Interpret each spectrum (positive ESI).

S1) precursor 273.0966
m/z 109.1016/29(C8H13+) 119.0859/28(C9H11+) 121.1013/48(C9H13+) 129.0185/100(C5H5O4+) 145.1010/28 147.1170/36 159.1170/53 171.1170/32 213.1637/32 215.1794/36.
What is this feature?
Best ion formula, uncertain: C12H17O7+. (p = 0.75). tR 10.8 min.

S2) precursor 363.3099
m/z 89.0603/100 107.0706/7(C4H11O3+) 119.0860/5(C9H11+) 121.1017/4(C9H13+) 133.0861/52 133.1014/47 145.1017/4 151.0965/10(C6H15O4+) 177.1125/7 195.1228/61(C8H19O5+).
Best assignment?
[M+H]+ of C20H42O5; probably 3,6,9,12-Tetraoxatetracosan-1-ol, CCCCCCCCCCCCOCCOCCOCCOCCO or a near isomer. (p = 0.78). tR 10.8 min.
Candidates for C20H42O5 [M+H]+, with the chance of each: 3,6,9,12-Tetraoxatetracosan-1-ol, CCCCCCCCCCCCOCCOCCOCCOCCO, p=0.23; something else, p=0.77

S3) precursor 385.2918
m/z 81.0704/10(C6H9+) 93.0705/11(C7H9+) 95.0860/9(C7H11+) 107.0859/13(C8H11+) 109.1017/12(C8H13+) 119.0860/14(C9H11+) 121.1014/12(C9H13+) 133.1011/10 165.0906/10 385.2922/100(C20H42NaO5+ precursor).
Best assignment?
Tentatively 3,6,9,12-Tetraoxatetracosan-1-ol, CCCCCCCCCCCCOCCOCCOCCOCCO or a related isomer (C20H42O5, [M+Na]+). Likely class: Organooxygen compounds. This ion alone may not settle the call. (p = 0.59). tR 10.8 min.

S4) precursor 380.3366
m/z 85.1018/22(C6H13+) 89.0603/100 107.0707/10(C4H11O3+) 117.0915/3 133.0861/52 151.0967/10(C6H15O4+) 167.0704/4 177.1125/9 195.1229/94(C8H19O5+) 363.3101/6(C20H43O5+ (loss of NH3)).
What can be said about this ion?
[M+NH4]+ of C20H42O5; probably 3,6,9,12-Tetraoxatetracosan-1-ol, CCCCCCCCCCCCOCCOCCOCCOCCO or a near isomer. Likely class: Organooxygen compounds. (p = 0.81). tR 10.8 min.
Candidates for C20H42O5 [M+NH4]+, with the chance of each: 3,6,9,12-Tetraoxatetracosan-1-ol, CCCCCCCCCCCCOCCOCCOCCOCCO, p=0.81; 2-[2-[2-[2-(3-methylundecoxy)ethoxy]ethoxy]ethoxy]ethanol, CCCCCCCCC(C)CCOCCOCCOCCOCCO, p=0.06; something else, p=0.13

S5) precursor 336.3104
m/z 81.0705/4 85.1018/4 89.0603/68 95.0862/3 100.0762/4 107.0707/5(C4H11O3+) 109.1017/3 133.0860/14 151.0966/100(C6H15O4+) 154.1224/4.
What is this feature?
[M+NH4]+ of C18H38O4; probably Triethylene Glycol Monododecyl Ether, CCCCCCCCCCCCOCCOCCOCCO or a near isomer. Likely class: Organooxygen compounds. (p = 0.71). tR 10.8 min.
Candidates for C18H38O4 [M+NH4]+, with the chance of each: Triethylene Glycol Monododecyl Ether, CCCCCCCCCCCCOCCOCCOCCO, p=0.71; 2-[2-[2-(10-methylundecoxy)ethoxy]ethoxy]ethanol, CC(C)CCCCCCCCCOCCOCCOCCO, p=0.06; 2-[2-[2-(3-methylundecoxy)ethoxy]ethoxy]ethanol, CCCCCCCCC(C)CCOCCOCCOCCO, p=0.05; 2-[2-[2-(9-methylundecoxy)ethoxy]ethoxy]ethanol, CCC(C)CCCCCCCCOCCOCCOCCO, p=0.04; 2-[2-[2-(5-methylundecoxy)ethoxy]ethoxy]ethanol, CCCCCCC(C)CCCCOCCOCCOCCO, p=0.03; something else, p=0.11

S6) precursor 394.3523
m/z 81.0707/7(C6H9+) 85.1018/36(C6H13+) 89.0603/100 95.0863/10(C7H11+) 109.1019/8(C8H13+) 133.0862/51 151.0966/10(C6H15O4+) 177.1128/11 195.1229/66(C8H19O5+) 377.3265/40(C21H45O5+ (loss of NH3)).
Best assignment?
Ion C21H48NO5+, likely [M+NH4]+ of C21H44O5; structure open. Likely class: Organooxygen compounds. (p = 0.89). tR 10.9 min.
Candidates for C21H44O5 [M+NH4]+, with the chance of each: 2-[2-[2-(2-tridecoxyethoxy)ethoxy]ethoxy]ethanol, CCCCCCCCCCCCCOCCOCCOCCOCCO, p=0.13; 2-[2-[2-(2-tridecan-7-yloxyethoxy)ethoxy]ethoxy]ethanol, CCCCCCC(CCCCCC)OCCOCCOCCOCCO, p=0.06; CCCCCCCCCCCC(C)OCCOCCOCCOCCO (in silico), p=0.04; something else, p=0.77

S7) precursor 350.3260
m/z 85.1018/35(C6H13+) 87.0445/3 89.0603/63 93.0705/13(C7H9+) 107.0709/5(C4H11O3+) 133.0861/22 133.1013/11 151.0966/100(C6H15O4+) 200.2012/7 333.3002/22(C19H41O4+ (loss of NH3)).
What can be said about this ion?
Tentatively 2-[2-(2-tridecoxyethoxy)ethoxy]ethanol, CCCCCCCCCCCCCOCCOCCOCCO or a related isomer (C19H40O4, [M+NH4]+). Likely class: Organooxygen compounds. (p = 0.56). tR 10.9 min.
Candidates for C19H40O4 [M+NH4]+, with the chance of each: 2-[2-(2-tridecoxyethoxy)ethoxy]ethanol, CCCCCCCCCCCCCOCCOCCOCCO, p=0.56; something else, p=0.44

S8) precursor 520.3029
m/z 109.1015/40(C8H13+) 157.0861/50 177.0911/35(C11H13O2+) 183.1016/96(C10H15O3+) 209.1172/50(C12H17O3+) 227.1273/65(C12H19O4+) 399.2522/39(C19H40ClO6+) 417.2645/42 435.2290/38(C25H36ClO4+ (loss of CH11NO3)) 453.2403/100(C25H38ClO5+ (loss of CH9NO2)).
Identity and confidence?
Best ion formula, uncertain: C26H47ClNO7+. (p = 0.74). tR 10.9 min.

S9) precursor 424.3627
m/z 85.1018/17(C6H13+) 89.0603/100 97.1017/5(C7H13+) 133.0861/57 143.1067/6(C8H15O2+) 151.0966/5(C6H15O4+) 177.1123/11 239.1489/22(C10H23O6+) 257.2477/4 407.3368/21(C22H47O6+ (loss of NH3)).
Best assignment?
[M+NH4]+ of C22H46O6; probably Laureth-5, CCCCCCCCCCCCOCCOCCOCCOCCOCCO or a near isomer. (p = 0.82). tR 10.9 min.
Candidates for C22H46O6 [M+NH4]+, with the chance of each: Laureth-5, CCCCCCCCCCCCOCCOCCOCCOCCOCCO, p=0.82; something else, p=0.18

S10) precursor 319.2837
m/z 81.0704/22(C6H9+) 89.0603/100 93.0704/20(C7H9+) 95.0860/17(C7H11+) 109.1015/19(C8H13+) 119.0855/20(C9H11+) 121.1014/18(C9H13+) 133.1016/17 151.0971/26(C6H15O4+) 189.1640/21.
Identity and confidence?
[M+H]+ of C18H38O4; probably Triethylene Glycol Monododecyl Ether, CCCCCCCCCCCCOCCOCCOCCO or a near isomer. A better scan would help confirm this. (p = 0.74). tR 10.9 min.
Candidates for C18H38O4 [M+H]+, with the chance of each: Triethylene Glycol Monododecyl Ether, CCCCCCCCCCCCOCCOCCOCCO, p=0.74; something else, p=0.26

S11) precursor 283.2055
m/z 81.0705/9(C6H9+) 95.0860/14(C7H11+) 107.0858/10(C8H11+) 109.1013/10(C8H13+) 119.0859/8(C9H11+) 121.1014/11(C9H13+) 145.1014/8 242.2486/19 265.1952/12(C20H25+ (loss of H2O)) 283.2057/100(C20H27O+ precursor).
What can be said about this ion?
The ion is C20H27O+. (p = 1.00). tR 11.0 min.

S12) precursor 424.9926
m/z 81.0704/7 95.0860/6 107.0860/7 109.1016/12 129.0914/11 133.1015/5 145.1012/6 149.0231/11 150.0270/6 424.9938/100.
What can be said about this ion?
Low-mass fragments fit 129.0914 C7H13O2+, 109.1016 C8H13+, 107.0860 C8H11+, 95.0860 C7H11+, 81.0704 C6H9+. No formula scored well. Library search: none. tR 11.0 min.

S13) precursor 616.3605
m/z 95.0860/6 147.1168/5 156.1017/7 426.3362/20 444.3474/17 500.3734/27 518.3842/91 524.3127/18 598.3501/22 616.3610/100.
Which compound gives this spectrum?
Neutral losses: H2O to 598.3501, H3PO4 to 518.3842. Formula candidates: C31H55NO9P+ (score 0.86, explains 93%). Top candidate: [M+H]+ of C31H54NO9P. Under C31H55NO9P+: fragments: 598.3501 C31H53NO8P+, 524.3127 C28H47NO6P+, 518.3842 C31H52NO5+, 444.3474 C28H46NO3+, 156.1017 C8H14NO2+, 147.1168 C11H15+, 95.0860 C7H11+. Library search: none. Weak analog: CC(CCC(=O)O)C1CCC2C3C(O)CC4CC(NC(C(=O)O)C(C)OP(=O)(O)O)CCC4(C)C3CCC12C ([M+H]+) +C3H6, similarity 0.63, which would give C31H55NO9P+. tR 11.0 min.

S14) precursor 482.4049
m/z 81.0707/2 85.1017/4 89.0603/100 109.1018/2 133.0861/58 177.1121/13 195.1229/2 239.1487/3 283.1754/27(C12H27O7+).
Identity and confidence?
Ion C25H56NO7+, likely [M+NH4]+ of C25H52O7; structure open. Likely class: Organooxygen compounds. (p = 0.88). tR 11.0 min.
Candidates for C25H52O7 [M+NH4]+, with the chance of each: CCCCCCCCCCCCCOCCOCCOCCOCCOCCOCCO, p=0.27; CCCCCCCCCCCC(C)OCCOCCOCCOCCOCCOCCO (in silico), p=0.08; something else, p=0.65

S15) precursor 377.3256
m/z 81.0704/6(C6H9+) 89.0603/100 95.0859/6(C7H11+) 107.0708/6(C4H11O3+) 109.1019/7(C8H13+) 121.1015/7(C9H13+) 133.0861/53 133.1012/9 151.0969/10(C6H15O4+) 195.1228/46(C8H19O5+).
What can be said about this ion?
Tentatively 2-[2-[2-(2-tridecoxyethoxy)ethoxy]ethoxy]ethanol, CCCCCCCCCCCCCOCCOCCOCCOCCO or a related isomer (C21H44O5, [M+H]+). Likely class: Organooxygen compounds. (p = 0.59). tR 11.0 min.
Candidates for C21H44O5 [M+H]+, with the chance of each: 2-[2-[2-(2-tridecoxyethoxy)ethoxy]ethoxy]ethanol, CCCCCCCCCCCCCOCCOCCOCCOCCO, p=0.59; something else, p=0.41

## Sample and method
Source given for the study: environmental samples
Mass spectrometer: Q Exactive
Preparation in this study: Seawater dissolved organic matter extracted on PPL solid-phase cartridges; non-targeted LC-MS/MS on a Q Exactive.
Extract: PPL solid-phase extraction
Material: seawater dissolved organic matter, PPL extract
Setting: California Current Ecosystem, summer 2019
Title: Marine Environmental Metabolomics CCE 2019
